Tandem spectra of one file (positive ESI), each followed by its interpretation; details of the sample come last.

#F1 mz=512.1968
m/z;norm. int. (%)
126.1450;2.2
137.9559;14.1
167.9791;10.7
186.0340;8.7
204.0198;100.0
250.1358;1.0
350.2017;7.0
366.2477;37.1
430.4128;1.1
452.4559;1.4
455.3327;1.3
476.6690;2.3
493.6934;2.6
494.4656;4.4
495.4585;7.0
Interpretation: Tentatively globo-H, CC(=O)NC1C(O)OC(CO)C(O)C1OC1OC(CO)C(O)C(O)C1OC1OC(C)C(O)C(O)C1O or a related isomer (C20H35NO15, [M+H-H2O]+). Likely class: Organooxygen compounds. A better scan would help confirm this. Eluted at 44.9 min.
Possible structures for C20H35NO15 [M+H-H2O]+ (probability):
- 28% globo-H, CC(=O)NC1C(O)OC(CO)C(O)C1OC1OC(CO)C(O)C(O)C1OC1OC(C)C(O)C(O)C1O
- 7% Glycan Le-X Trisaccharide, CC(=O)NC1C(O)OC(CO)C(OC2OC(CO)C(O)C(O)C2O)C1OC1OC(C)C(O)C(O)C1O
- 5% Glycan Le-A Trisaccharide, CC(=O)NC1C(O)OC(CO)C(OC2OC(C)C(O)C(O)C2O)C1OC1OC(CO)C(O)C(O)C1O
- 60% something else

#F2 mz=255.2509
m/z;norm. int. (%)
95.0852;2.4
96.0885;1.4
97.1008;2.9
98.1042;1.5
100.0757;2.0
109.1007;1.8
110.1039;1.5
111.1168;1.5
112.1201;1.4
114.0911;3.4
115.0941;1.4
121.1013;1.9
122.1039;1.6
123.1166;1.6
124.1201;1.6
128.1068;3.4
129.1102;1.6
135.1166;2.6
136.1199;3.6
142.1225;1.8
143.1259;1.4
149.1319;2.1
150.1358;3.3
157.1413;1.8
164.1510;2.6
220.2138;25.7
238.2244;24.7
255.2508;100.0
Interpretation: The ion is C16H32NO+. The selected precursor is its M+1 isotope peak. Eluted at 33.0 min.

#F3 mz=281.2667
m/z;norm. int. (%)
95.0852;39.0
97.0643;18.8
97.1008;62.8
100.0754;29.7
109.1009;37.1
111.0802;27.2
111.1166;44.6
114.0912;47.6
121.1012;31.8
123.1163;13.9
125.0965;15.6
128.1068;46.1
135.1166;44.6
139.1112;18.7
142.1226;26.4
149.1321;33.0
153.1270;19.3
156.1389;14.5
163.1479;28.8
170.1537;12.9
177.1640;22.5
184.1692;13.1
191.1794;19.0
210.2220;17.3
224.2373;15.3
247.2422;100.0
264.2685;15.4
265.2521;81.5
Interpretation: No confident match or formula. Eluted at 39.5 min.

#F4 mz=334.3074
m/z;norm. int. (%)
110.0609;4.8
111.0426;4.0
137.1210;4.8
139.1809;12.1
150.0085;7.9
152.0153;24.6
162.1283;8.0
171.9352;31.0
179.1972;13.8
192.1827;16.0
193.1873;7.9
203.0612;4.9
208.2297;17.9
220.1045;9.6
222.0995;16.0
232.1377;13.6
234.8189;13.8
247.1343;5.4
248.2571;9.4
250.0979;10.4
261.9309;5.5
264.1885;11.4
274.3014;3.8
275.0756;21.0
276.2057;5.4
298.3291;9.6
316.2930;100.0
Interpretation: Best ion formula, uncertain: C20H41NNaO+. This ion alone may not settle the call. Some main peaks are unassigned, so the spectrum may be mixed. Eluted at 33.6 min.

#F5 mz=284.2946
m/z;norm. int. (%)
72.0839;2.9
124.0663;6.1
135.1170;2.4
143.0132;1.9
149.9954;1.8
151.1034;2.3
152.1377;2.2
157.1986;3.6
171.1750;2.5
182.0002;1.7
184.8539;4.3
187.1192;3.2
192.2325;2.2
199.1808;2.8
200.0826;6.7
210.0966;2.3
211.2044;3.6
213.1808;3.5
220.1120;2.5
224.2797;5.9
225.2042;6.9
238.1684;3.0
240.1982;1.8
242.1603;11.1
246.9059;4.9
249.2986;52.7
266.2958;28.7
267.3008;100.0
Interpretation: Best ion formula, uncertain: C18H38NO+. Some main peaks are unassigned, so the spectrum may be mixed. Eluted at 75.7 min.

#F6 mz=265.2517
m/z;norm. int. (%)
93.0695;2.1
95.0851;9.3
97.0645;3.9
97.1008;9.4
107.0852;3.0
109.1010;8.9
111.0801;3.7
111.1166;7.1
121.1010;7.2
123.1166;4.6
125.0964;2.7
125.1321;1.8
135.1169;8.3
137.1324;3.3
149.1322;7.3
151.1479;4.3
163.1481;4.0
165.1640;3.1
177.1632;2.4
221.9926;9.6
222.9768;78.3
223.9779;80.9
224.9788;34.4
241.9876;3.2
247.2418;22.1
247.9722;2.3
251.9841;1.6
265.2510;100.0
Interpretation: The ion is C18H33O+. Some main peaks are unassigned, so the spectrum may be mixed. Eluted at 77.1 min.

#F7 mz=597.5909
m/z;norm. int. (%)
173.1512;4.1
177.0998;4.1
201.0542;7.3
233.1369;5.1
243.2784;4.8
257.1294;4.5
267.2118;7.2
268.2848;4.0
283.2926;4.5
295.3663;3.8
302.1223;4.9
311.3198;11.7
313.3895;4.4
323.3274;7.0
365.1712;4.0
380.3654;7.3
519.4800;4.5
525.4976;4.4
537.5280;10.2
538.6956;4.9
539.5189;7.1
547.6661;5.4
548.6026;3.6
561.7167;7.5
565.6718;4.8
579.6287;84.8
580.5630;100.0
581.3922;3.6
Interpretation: Best ion formula, uncertain: C37H77N2O3+. Eluted at 66.7 min.

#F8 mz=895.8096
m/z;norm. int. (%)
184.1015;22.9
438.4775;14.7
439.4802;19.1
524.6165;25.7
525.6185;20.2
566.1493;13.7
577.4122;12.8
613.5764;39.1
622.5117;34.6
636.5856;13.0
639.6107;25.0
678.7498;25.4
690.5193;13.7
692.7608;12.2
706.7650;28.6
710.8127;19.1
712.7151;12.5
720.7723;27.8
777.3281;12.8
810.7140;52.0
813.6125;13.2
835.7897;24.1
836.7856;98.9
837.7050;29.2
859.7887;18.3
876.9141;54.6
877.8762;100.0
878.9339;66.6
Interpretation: Neutral losses: 2 H2O to 859.7887, C2H4O2 to 835.7897. Eluted at 67.2 min.

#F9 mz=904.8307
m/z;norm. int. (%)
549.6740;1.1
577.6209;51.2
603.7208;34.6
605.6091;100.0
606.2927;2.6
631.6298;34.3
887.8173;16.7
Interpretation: The ion is C57H110NO6+. A better scan would help confirm this. Eluted at 71.7 min.

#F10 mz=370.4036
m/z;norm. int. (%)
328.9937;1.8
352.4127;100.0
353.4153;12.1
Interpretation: Best ion formula, uncertain: C24H52NO+. Some main peaks are unassigned, so the spectrum may be mixed. Eluted at 59.2 min.

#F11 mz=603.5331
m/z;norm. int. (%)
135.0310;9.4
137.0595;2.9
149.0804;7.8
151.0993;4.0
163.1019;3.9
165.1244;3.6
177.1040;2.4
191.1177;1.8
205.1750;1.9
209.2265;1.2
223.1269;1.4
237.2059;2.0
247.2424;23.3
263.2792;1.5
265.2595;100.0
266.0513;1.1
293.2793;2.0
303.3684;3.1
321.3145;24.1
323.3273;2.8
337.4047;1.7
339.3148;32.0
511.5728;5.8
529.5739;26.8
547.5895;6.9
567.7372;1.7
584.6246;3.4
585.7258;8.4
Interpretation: Best ion formula, uncertain: C39H71O4+. Some main peaks are unassigned, so the spectrum may be mixed. Eluted at 61.5 min.

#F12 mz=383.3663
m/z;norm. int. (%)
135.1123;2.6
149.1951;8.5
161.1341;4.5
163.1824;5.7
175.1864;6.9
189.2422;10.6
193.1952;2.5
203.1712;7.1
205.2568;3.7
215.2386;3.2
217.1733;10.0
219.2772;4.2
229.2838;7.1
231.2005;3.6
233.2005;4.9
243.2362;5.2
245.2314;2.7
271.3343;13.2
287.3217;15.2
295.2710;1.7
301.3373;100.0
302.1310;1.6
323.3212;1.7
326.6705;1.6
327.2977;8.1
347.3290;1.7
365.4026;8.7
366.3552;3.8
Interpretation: The ion is C28H47+. A better scan would help confirm this. Some main peaks are unassigned, so the spectrum may be mixed. Eluted at 74.5 min.

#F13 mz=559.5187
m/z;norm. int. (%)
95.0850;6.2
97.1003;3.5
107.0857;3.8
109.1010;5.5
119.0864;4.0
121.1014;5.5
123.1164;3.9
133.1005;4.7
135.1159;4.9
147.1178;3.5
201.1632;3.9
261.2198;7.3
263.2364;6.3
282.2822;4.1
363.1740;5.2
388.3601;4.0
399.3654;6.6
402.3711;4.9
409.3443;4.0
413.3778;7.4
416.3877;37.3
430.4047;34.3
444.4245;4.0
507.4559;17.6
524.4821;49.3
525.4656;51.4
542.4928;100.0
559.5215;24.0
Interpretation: Best ion formula, uncertain: C36H67N2O2+. Eluted at 40.1 min.
Peak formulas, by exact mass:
- 95.0850: C7H11+
- 109.1010: C8H13+
- 121.1014: C9H13+
- 133.1005: C10H13+
- 135.1159: C10H15+
- 263.2364: C18H31O+
- 413.3778: C29H49O+
- 416.3877: C28H50NO+
- 430.4047: C29H52NO+
- 524.4821: C36H62NO+ (loss of H2O + NH3)
- 542.4928: C36H64NO2+ (loss of NH3)
- 559.5215: precursor

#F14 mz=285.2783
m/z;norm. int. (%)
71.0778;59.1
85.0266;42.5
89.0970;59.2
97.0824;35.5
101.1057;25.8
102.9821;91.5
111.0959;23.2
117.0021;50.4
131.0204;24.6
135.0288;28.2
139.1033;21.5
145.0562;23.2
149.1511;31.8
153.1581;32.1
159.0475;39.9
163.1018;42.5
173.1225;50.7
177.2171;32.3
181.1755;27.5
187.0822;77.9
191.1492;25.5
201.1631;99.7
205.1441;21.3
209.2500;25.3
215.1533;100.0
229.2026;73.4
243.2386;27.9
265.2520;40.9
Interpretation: Best ion formula, uncertain: C18H37O2+. Some main peaks are unassigned, so the spectrum may be mixed. Eluted at 40.3 min.

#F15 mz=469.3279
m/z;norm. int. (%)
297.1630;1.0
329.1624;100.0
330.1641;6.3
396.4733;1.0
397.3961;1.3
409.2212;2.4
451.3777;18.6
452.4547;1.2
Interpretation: Best ion formula, uncertain: C28H46NaO4+. This ion alone may not settle the call. Eluted at 45.0 min.

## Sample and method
Species: Homo sapiens
MS platform: LTQ Orbitrap Velos
Sample: method: lipidomics, positive mode; treatment: mock infection; time: 3 hours; material: Calu-3 2B4 cells
Title: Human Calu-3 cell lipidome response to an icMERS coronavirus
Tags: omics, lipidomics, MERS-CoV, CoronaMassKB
